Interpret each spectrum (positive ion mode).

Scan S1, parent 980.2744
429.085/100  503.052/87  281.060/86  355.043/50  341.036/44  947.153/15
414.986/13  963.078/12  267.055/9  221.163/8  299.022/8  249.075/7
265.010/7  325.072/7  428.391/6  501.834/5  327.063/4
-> Likely siloxane background ion. This scan alone may not settle the call. RT = 24.7 min

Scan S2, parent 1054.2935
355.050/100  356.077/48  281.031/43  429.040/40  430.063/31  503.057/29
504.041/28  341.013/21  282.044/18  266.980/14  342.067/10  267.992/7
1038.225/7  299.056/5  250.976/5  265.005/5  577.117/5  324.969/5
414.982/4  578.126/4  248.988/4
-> Likely siloxane background ion. This scan alone may not settle the call. RT = 24.8 min

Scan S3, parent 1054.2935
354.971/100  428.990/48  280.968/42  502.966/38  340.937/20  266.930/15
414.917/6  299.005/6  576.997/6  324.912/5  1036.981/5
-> Likely siloxane background ion. This scan alone may not settle the call. RT = 24.8 min

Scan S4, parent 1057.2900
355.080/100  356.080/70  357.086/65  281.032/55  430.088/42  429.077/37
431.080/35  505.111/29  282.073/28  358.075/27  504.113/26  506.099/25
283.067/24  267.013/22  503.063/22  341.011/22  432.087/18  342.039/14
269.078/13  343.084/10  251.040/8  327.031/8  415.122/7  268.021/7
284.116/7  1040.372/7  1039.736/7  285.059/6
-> Likely siloxane background ion. This scan alone may not settle the call. RT = 24.8 min

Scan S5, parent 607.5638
607.565/100(C39H75O4+ precursor)  95.085/46(C7H11+)  109.101/33(C8H13+)  97.101/22(C7H13+)  123.117/18(C9H15+)  267.268/14(C18H35O+)
111.117/13(C8H15+)  137.132/9(C10H17+)  249.257/5(C18H33+)  151.148/3(C11H19+)  125.132/3(C9H17+)  165.164/2(C12H21+)
-> The ion is C39H75O4+. RT = 24.9 min

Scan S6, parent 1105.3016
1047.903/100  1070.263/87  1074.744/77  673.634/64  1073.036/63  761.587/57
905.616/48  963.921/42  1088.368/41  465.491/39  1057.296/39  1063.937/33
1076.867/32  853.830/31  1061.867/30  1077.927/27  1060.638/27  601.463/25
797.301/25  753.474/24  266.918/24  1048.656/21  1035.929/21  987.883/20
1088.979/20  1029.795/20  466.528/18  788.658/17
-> Neutral losses: H2O + NH3 to 1070.263, CH4S to 1057.296. No confident formula. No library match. RT = 24.9 min

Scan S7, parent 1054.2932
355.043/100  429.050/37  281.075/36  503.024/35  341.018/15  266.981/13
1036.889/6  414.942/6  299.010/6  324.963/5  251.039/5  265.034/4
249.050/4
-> Likely siloxane background ion. This scan alone may not settle the call. RT = 25.0 min

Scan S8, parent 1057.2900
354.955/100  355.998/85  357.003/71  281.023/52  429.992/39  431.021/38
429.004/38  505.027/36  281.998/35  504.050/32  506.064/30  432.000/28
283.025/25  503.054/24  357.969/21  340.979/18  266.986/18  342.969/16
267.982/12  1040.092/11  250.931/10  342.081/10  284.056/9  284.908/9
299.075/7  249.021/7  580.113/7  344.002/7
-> Likely siloxane background ion. This scan alone may not settle the call. RT = 25.0 min

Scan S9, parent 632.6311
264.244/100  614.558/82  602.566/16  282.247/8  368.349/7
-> A weak lead: Cer 42:1;O2, C42H83NO3, [M+H-H2O]+. This scan alone may not settle the call. RT = 25.0 min

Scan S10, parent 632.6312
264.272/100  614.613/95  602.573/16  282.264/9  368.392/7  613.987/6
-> Best ion formula, uncertain: C42H82NO2+. This scan alone may not settle the call. Some main peaks are unassigned, so the spectrum may be mixed. RT = 25.2 min

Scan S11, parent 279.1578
149.023/100(C8H5O3+ loss of C8H18O)
-> [M+H]+ of C16H22O4; a weak lead is Dibutyl phthalate, CCCCOC(=O)c1ccccc1C(=O)OCCCC or something close to it. Likely class: Benzene and substituted derivatives. RT = 25.2 min.
Structure candidates for C16H22O4 [M+H]+, most likely first: Dibutyl phthalate, CCCCOC(=O)c1ccccc1C(=O)OCCCC 0.52; Diisobutyl phthalate, CC(C)COC(=O)c1ccccc1C(=O)OCC(C)C 0.07; MEHP, CCCCC(CC)COC(=O)c1ccccc1C(=O)O 0.05; not listed 0.36

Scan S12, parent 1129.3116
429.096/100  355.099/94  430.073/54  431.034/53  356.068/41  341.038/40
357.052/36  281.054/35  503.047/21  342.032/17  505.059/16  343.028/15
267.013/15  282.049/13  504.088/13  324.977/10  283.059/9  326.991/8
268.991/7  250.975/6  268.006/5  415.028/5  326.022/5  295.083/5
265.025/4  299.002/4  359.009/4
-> Likely siloxane background ion. This scan alone may not settle the call. RT = 25.2 min

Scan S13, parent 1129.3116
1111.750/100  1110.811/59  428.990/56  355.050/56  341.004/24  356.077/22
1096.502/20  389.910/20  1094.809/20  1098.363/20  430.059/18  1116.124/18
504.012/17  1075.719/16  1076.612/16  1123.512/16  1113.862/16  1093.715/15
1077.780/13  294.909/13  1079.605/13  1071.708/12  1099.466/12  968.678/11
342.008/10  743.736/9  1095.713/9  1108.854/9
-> Likely siloxane background ion. This scan alone may not settle the call. RT = 25.2 min

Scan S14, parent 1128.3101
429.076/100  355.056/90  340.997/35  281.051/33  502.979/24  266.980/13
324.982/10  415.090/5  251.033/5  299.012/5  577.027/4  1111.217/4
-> Likely siloxane background ion. This scan alone may not settle the call. RT = 25.2 min

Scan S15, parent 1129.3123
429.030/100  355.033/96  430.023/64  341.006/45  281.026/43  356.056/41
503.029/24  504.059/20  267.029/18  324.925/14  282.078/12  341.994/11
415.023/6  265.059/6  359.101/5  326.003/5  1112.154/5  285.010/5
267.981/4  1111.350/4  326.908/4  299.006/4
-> Likely siloxane background ion. This scan alone may not settle the call. RT = 25.4 min

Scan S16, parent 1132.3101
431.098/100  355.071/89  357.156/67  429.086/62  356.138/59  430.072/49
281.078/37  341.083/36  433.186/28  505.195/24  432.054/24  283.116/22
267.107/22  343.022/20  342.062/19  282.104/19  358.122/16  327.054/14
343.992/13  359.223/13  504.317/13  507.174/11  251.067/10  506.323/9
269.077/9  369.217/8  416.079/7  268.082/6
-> Likely siloxane background ion. This scan alone may not settle the call. RT = 25.4 min

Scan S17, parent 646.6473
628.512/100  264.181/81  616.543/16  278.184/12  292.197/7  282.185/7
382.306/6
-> The ion is C43H84NO2+. This scan alone may not settle the call. Some main peaks are unassigned, so the spectrum may be mixed. RT = 25.5 min

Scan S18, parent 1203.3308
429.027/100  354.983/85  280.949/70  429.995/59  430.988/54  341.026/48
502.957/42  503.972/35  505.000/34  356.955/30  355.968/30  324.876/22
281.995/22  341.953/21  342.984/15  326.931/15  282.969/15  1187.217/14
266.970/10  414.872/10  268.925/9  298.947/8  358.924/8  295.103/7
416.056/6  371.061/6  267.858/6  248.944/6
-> Likely siloxane background ion. This scan alone may not settle the call. RT = 25.6 min

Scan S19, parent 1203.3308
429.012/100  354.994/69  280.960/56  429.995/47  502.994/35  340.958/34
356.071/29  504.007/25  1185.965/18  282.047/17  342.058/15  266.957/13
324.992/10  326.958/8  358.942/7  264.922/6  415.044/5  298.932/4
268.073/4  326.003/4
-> Likely siloxane background ion. This scan alone may not settle the call. RT = 25.6 min

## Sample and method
Species: Homo sapiens
Instrument: LTQ Velos ETD
Study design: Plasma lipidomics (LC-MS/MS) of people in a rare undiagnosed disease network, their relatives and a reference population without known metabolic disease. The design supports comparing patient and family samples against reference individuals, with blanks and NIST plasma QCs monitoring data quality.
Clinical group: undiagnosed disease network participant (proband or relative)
Method: LC-MS/MS lipidomics positive mode
Material: blood plasma
Title: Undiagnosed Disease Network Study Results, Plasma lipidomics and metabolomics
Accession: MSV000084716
